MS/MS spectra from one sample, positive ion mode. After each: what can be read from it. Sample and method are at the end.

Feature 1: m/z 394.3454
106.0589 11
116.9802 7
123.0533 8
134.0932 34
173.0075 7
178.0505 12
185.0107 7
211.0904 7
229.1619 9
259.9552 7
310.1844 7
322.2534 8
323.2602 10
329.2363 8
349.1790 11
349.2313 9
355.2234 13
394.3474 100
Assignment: Ion formula probably C28H44N+. A better scan would help confirm this. Elutes at 1134 s.

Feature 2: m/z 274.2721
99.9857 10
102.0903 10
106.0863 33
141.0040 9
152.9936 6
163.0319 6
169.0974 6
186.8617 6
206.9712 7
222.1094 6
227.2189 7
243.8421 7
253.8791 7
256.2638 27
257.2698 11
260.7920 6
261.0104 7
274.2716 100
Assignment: Ion formula probably C16H36NO2+. Elutes at 838 s.

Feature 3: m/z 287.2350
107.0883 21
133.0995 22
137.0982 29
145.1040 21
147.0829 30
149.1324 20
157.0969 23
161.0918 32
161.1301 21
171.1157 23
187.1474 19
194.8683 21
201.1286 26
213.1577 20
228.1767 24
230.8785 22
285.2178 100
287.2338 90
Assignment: The ion is C20H31O+. A better scan would help confirm this. Much of the strong signal is not assigned to this ion. Elutes at 1134 s.

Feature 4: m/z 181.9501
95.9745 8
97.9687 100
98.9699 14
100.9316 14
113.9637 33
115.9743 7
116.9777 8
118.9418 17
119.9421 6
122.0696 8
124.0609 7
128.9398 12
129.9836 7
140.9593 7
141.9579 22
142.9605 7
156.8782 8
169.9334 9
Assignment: Reads as inorganic or metal-containing ion. Elutes at 962 s.

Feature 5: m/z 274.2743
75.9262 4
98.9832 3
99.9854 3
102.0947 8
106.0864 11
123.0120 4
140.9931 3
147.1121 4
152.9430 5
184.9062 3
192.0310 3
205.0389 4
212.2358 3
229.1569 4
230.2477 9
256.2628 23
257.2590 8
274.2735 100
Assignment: The ion is C16H36NO2+. Elutes at 1077 s.

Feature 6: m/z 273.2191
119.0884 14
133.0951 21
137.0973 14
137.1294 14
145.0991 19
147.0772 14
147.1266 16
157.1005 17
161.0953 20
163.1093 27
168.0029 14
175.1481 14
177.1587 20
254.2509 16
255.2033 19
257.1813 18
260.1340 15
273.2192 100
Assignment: Ion formula probably C19H29O+. A better scan would help confirm this. Much of the strong signal is not assigned to this ion. Elutes at 902 s.

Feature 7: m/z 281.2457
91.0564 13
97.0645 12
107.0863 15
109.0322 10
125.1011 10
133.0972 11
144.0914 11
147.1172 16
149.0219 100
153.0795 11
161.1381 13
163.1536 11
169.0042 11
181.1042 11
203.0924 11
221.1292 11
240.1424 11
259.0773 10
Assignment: Low-mass fragments fit 107.0863 C8H11+. Elutes at 1123 s.

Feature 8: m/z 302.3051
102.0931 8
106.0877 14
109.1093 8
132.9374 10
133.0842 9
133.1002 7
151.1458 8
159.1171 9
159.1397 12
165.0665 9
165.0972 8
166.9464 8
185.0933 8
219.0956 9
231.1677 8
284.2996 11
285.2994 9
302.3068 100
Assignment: Ion formula probably C18H40NO2+. Elutes at 847 s.

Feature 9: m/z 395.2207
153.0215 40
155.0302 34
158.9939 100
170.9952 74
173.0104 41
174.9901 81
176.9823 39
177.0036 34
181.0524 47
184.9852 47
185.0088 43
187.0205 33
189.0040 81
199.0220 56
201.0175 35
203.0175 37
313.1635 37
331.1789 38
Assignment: Reads as metal adduct ion. A better scan would help confirm this. Elutes at 673 s.

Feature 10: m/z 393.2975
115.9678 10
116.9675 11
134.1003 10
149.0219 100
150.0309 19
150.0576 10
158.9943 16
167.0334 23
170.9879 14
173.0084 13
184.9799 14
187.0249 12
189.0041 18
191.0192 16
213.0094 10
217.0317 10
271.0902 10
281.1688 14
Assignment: Ion formula probably C22H42NaO4+. The call may need more than this one scan. Much of the strong signal is not assigned to this ion. Elutes at 904 s.

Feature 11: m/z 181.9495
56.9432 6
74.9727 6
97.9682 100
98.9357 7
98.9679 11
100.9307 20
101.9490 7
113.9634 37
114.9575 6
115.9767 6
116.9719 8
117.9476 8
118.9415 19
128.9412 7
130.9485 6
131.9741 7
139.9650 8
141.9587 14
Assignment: Reads as inorganic or metal-containing ion. Elutes at 726 s.

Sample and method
Organism: Homo sapiens
Mass spectrometer: maXis
Study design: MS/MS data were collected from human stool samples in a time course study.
Material: stool
Method: maXis instrument, MS/MS
Study: Human Stool Study from Human Stool
Accession: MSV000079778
